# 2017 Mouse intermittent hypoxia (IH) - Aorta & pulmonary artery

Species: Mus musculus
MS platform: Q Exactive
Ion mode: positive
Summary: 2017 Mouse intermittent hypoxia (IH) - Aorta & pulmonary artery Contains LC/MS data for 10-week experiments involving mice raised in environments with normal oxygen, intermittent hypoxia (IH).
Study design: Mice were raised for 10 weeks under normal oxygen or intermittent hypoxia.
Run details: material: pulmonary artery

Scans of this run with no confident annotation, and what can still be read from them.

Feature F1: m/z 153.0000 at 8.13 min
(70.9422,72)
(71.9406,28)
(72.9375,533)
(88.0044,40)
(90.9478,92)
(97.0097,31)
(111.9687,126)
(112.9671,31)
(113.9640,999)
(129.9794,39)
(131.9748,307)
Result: Likely inorganic or metal-containing ion. (p = 0.80)

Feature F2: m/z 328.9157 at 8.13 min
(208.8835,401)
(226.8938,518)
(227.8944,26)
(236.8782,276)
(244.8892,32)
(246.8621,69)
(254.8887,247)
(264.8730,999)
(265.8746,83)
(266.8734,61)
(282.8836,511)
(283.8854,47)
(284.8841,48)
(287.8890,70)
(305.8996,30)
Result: Likely inorganic or metal-containing ion. (p = 0.80)

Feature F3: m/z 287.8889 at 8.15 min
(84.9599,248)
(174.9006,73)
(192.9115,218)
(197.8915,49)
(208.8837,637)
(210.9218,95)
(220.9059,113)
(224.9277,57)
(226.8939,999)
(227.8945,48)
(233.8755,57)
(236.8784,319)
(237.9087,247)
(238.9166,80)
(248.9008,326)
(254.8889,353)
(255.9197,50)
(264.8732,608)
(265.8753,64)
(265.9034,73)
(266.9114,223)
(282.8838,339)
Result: Likely inorganic or metal-containing ion. (p = 0.80)
